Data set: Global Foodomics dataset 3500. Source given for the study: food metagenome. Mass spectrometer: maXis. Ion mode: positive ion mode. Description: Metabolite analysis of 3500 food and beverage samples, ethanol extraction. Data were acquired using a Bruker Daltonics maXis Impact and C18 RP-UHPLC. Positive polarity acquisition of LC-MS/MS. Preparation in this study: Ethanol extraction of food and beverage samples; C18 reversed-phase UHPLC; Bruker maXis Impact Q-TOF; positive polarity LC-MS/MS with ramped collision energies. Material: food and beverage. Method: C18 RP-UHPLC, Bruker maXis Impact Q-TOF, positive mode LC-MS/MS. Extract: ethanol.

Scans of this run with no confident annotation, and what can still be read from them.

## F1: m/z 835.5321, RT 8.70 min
{(239.2363 73)(C16H31O+) (263.2358 48) (575.5033 999)(C37H67O4+) (576.5065 421) (577.5166 333) (578.5225 121)}
ID: A weak lead: PI 34:2, C43H79O13P, [M+H]+.

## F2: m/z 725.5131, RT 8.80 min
{(95.0857 98)(C7H11+) (123.1178 44)(C9H15+) (148.9970 119) (183.0426 84)(C5H12O5P+) (245.2208 41) (263.2389 103) (337.2721 117) (338.2805 48) (593.2839 46) (596.4737 42) (597.4962 104) (598.4926 43) (599.5035 999)(C39H67O4+ (loss of C2H7O4P)) (600.5091 468) (601.5074 104) (602.5217 46) (722.4839 75)}
ID: Likely formula C41H73O8P ([M+H]+, ion C41H74O8P+).
Chance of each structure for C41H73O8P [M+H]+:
CCCCCC=CCC=CCCCCCCCC(=O)OCC(COP(=O)(O)OCC)OC(=O)CCCCCCCC=CCC=CCCCCC, p=30%
CCC=CCC=CCC=CCCCCCCCCCC(=O)OC(COC(=O)CCCCCCCC=CCCCCCC)COP(=O)(O)OCC, p=9%
none of these, p=61%

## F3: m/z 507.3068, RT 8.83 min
{(307.1651 294) (308.1693 102) (309.1841 94)(C21H25O2+ (loss of C9H19NaO3)) (310.1879 49) (353.1724 999)(C20H26NaO4+ (loss of C10H18O)) (354.1765 424) (355.1876 146)(C20H28NaO4+ (loss of C10H16O)) (356.1957 49) (371.1836 123)(C20H28NaO5+ (loss of C10H16)) (461.2959 98) (504.2839 40) (505.2947 189) (507.3031 203)(C30H44NaO5+ precursor)}
ID: Best ion formula, uncertain: C30H44NaO5+.

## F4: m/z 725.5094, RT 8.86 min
{(95.0869 66) (123.1157 42) (148.9976 58) (149.1336 54) (183.0406 77) (263.2374 159)(C18H31O+) (337.2764 141) (338.2762 60) (596.4693 57) (597.4852 120) (599.5016 999)(C39H67O4+ (loss of C2H7O4P)) (600.5104 423)(C39H68O4+•) (601.5118 113) (602.5163 42) (722.4814 45)}
ID: Likely formula C41H73O8P ([M+H]+, ion C41H74O8P+).
Chance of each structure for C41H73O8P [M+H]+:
CCCCCC=CCC=CCCCCCCCC(=O)OCC(COP(=O)(O)OCC)OC(=O)CCCCCCCC=CCC=CCCCCC, p=30%
CCC=CCC=CCC=CCCCCCCCCCC(=O)OC(COC(=O)CCCCCCCC=CCCCCCC)COP(=O)(O)OCC, p=9%
none of these, p=61%

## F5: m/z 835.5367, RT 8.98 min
{(239.2376 67)(C16H31O+) (263.2379 52)(C18H31O+) (313.2774 60) (355.1893 45) (507.3093 46)(C25H48O8P+) (575.5038 999)(C37H67O4+) (576.5071 314) (577.5178 521)(C37H69O4+) (578.5223 176)}
ID: A weak lead: PI 34:2, C43H79O13P, [M+H]+.

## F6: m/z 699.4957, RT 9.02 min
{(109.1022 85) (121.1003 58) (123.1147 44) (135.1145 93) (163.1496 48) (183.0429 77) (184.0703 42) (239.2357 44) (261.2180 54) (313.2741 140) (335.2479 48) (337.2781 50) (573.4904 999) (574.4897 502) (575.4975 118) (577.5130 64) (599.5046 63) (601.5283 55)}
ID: Best ion formula, uncertain: C39H72O8P+. Another ion of the same compound would help confirm this.

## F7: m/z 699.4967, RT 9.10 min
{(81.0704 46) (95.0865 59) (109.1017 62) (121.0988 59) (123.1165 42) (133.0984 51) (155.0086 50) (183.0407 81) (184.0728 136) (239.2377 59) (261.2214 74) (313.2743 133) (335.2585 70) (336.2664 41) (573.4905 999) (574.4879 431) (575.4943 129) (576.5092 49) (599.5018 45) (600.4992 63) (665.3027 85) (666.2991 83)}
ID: Composition C39H72O8P+; not identified further.

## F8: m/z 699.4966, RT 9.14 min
{(93.0698 55)(C7H9+) (109.0997 73) (121.0990 59) (135.1181 67) (149.1291 72) (155.0100 55)(C3H8O5P+) (183.0400 124) (184.0744 111) (239.2363 140)(C16H31O+) (261.2208 168)(C18H29O+) (313.2757 110) (314.2798 48) (335.2560 46) (573.4860 999)(C37H65O4+ (loss of C2H7O4P)) (574.4914 507) (575.4949 206) (576.5198 95) (577.5159 52) (598.4865 52) (599.5052 68)(C39H67O4+ (loss of H5O4P)) (665.2919 83)}
ID: Best ion formula, uncertain: C39H72O8P+. Another ion of the same compound would help confirm this.

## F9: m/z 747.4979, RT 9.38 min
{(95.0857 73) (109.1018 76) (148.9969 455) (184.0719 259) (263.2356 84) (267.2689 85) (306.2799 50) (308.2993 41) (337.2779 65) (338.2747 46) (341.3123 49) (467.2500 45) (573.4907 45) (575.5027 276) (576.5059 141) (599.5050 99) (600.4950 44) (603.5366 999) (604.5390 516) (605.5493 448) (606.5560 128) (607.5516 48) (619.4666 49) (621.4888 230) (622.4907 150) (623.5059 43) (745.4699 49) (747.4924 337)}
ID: Fragments with one fitting formula: 109.1018 C8H13+, 95.0857 C7H11+.

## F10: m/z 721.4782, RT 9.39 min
{(81.0702 50)(C6H9+) (121.0989 51) (148.9975 461)(C2H7NaO4P+) (149.1308 44) (167.0093 50) (183.0383 72) (184.0741 110) (201.0564 46) (245.2246 43) (263.2372 122)(C18H31O+) (308.2926 74) (319.2661 49) (337.2736 121)(C21H37O3+) (465.2403 61) (573.4901 159) (575.4854 63) (576.4973 55) (577.5144 261) (578.5237 190) (579.5284 46) (595.4708 228) (596.4768 115) (597.4918 112) (598.4954 52) (599.5024 999)(C37H68NaO4+ (loss of C2H3O4P)) (600.5067 284) (721.4799 286)(C39H71NaO8P+ precursor)}
ID: Likely formula C39H71O8P ([M+Na]+, ion C39H71NaO8P+).
Chance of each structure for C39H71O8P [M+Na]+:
CCC=CCC=CCC=CCCCCCCCC(=O)OC(COC(=O)CCCCCCCCCCCCCCC)COP(=O)(O)OCC, p=30%
CCCCCC=CCCCCCCCC(=O)OCC(COP(=O)(O)OCC)OC(=O)CCCCCCCC=CCC=CCCCCCC, p=5%
CCC=CCC=CCC=CCCCCCCCCCC(=O)OC(COC(=O)CCCCCCCCCCCCC)COP(=O)(O)OCC, p=4%
none of these, p=61%

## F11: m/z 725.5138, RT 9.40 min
{(95.0839 64) (123.1165 62)(C9H15+) (148.9990 145)(C4H6O4P+) (149.1324 63)(C11H17+) (183.0417 56)(C5H12O5P+) (263.2375 130)(C18H31O+) (337.2756 223) (596.4693 76) (597.4824 138) (598.4893 49) (599.5025 999)(C39H67O4+ (loss of C2H7O4P)) (600.5106 512)(C39H68O4+•) (601.5144 154) (722.4776 79) (723.4859 78)}
ID: Likely formula C41H73O8P ([M+H]+, ion C41H74O8P+).
Chance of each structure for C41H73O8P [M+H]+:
CCCCCC=CCC=CCCCCCCCC(=O)OCC(COP(=O)(O)OCC)OC(=O)CCCCCCCC=CCC=CCCCCC, p=30%
CCC=CCC=CCC=CCCCCCCCCCC(=O)OC(COC(=O)CCCCCCCC=CCCCCCC)COP(=O)(O)OCC, p=9%
none of these, p=61%

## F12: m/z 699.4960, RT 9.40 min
{(109.1013 60)(C8H13+) (135.1160 70)(C10H15+) (147.1145 46) (183.0402 74) (239.2378 109)(C16H31O+) (261.2226 133) (313.2705 102) (317.2502 47) (335.2630 90) (541.1929 48) (556.2148 88) (557.2094 45) (573.4875 999)(C37H65O4+ (loss of C2H7O4P)) (574.4890 427) (575.5018 287)(C37H67O4+ (loss of C2H5O4P)) (576.5035 74) (577.5430 41) (599.4930 80) (613.2468 69) (656.2562 259) (657.2679 205)}
ID: Best ion formula, uncertain: C39H72O8P+. Another ion of the same compound would help confirm this.

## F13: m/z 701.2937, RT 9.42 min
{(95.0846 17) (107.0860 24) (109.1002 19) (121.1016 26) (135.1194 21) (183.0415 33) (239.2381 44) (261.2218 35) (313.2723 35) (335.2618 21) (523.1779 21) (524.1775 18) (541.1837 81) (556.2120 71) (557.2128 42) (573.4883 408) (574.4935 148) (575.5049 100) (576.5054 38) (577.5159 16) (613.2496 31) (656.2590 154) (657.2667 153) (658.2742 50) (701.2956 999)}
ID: Best ion formula, uncertain: C39H42N4NaO7+. Another ion of the same compound would help confirm this.

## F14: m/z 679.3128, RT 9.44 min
{(487.2083 70) (517.2203 42) (563.2608 45) (564.2766 43)(C36H38NO5+ (loss of C3H5N3O2)) (573.2490 999)(C35H33N4O4+ (loss of C4H10O3)) (574.2548 430) (575.2539 87) (601.2435 180)(C36H33N4O5+ (loss of C3H10O2)) (602.2516 70) (619.2861 42) (633.2703 695)(C37H37N4O6+ (loss of C2H6O)) (634.2758 495) (635.2750 77) (679.3105 200)(C39H43N4O7+ precursor)}
ID: Likely formula C39H42N4O7 ([M+H]+, ion C39H43N4O7+).

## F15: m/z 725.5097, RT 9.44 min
{(95.0863 71)(C7H11+) (107.0865 49) (121.0999 58) (123.1170 42)(C9H15+) (148.9968 137) (149.1322 50)(C11H17+) (155.0080 48) (183.0444 55)(C12H7O2+) (245.2278 59) (263.2363 136)(C18H31O+) (337.2769 171) (596.4714 60) (597.4863 95) (599.5038 999)(C39H67O4+ (loss of C2H7O4P)) (600.5063 479) (601.5168 191)(C39H69O4+ (loss of C2H5O4P)) (722.4818 72) (723.4872 61)}
ID: Likely CCCCCC=CCC=CCCCCCCCC(=O)OCC(COP(=O)(O)OCC)OC(=O)CCCCCCCC=CCC=CCCCCC or a close isomer (C41H73O8P, [M+H]+). A better scan would help confirm this.
Chance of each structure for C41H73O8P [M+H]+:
CCCCCC=CCC=CCCCCCCCC(=O)OCC(COP(=O)(O)OCC)OC(=O)CCCCCCCC=CCC=CCCCCC, p=15%
CCC=CCC=CCC=CCCCCCC(=O)OC(COC(=O)CCCCCCCCCC=CCCCCCCCC)COP(=O)(O)OCC, p=8%
CCCC=CCC=CCCCCCCCC(=O)OCC(COP(=O)(O)OCC)OC(=O)CCCCCCCCCC=CCC=CCCCCC, p=5%
CCCCC=CCCCCCCCC(=O)OCC(COP(=O)(O)OCC)OC(=O)CCCCCCCCC=CCC=CCC=CCCCCC, p=4%
CCCCC=CCC=CCCCCCCCC(=O)OCC(COP(=O)(O)OCC)OC(=O)CCCCCCCC=CCC=CCCCCCC, p=4%
none of these, p=64%

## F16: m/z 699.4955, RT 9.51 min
{(109.1008 43)(C8H13+) (121.1052 47) (149.1280 45) (183.0416 124)(C5H12O5P+) (239.2330 61) (261.2245 73) (263.2355 42) (313.2729 107)(C19H37O3+) (317.2458 46) (335.2575 64)(C21H35O3+) (573.4882 999)(C37H65O4+ (loss of C2H7O4P)) (574.4910 498) (575.5041 262)(C37H67O4+ (loss of C2H5O4P)) (576.4987 68) (577.5209 45)(C37H69O4+ (loss of C2H3O4P)) (598.4878 49) (599.5053 82)(C39H67O4+ (loss of H5O4P))}
ID: [M+H]+ of C39H71O8P; a weak lead is CCC=CCC=CCC=CCCCCCCCC(=O)OC(COC(=O)CCCCCCCCCCCCCCC)COP(=O)(O)OCC or something close to it.
Chance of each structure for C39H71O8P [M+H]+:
CCC=CCC=CCC=CCCCCCCCC(=O)OC(COC(=O)CCCCCCCCCCCCCCC)COP(=O)(O)OCC, p=67%
CCC=CCC=CCC=CCCCCCCCC(=O)OCC(COP(=O)(O)OCC)OC(=O)CCCCCCCCCCCCCCC (in silico), p=4%
none of these, p=29%

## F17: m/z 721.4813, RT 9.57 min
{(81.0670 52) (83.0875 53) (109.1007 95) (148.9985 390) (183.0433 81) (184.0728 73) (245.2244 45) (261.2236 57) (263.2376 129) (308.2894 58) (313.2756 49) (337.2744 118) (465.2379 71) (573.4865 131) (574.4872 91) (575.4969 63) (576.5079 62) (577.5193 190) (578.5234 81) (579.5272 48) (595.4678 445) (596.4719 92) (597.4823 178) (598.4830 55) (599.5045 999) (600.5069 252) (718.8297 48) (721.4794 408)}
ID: Best ion formula, uncertain: C39H71NaO8P+.

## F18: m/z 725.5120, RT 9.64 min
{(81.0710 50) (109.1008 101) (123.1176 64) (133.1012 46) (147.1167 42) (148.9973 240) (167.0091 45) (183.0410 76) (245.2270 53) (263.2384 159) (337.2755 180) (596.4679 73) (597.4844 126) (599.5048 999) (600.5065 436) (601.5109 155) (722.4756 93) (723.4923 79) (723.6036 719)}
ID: Composition C41H74O8P+; not identified further. A better scan would help confirm this.

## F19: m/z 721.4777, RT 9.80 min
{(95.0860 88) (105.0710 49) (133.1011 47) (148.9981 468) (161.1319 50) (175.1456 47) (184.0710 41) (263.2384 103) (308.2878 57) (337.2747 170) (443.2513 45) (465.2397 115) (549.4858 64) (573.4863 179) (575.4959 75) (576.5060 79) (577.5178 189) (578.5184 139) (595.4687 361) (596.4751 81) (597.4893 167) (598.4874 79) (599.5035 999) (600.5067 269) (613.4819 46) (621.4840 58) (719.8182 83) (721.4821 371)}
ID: Best ion formula, uncertain: C39H71NaO8P+.
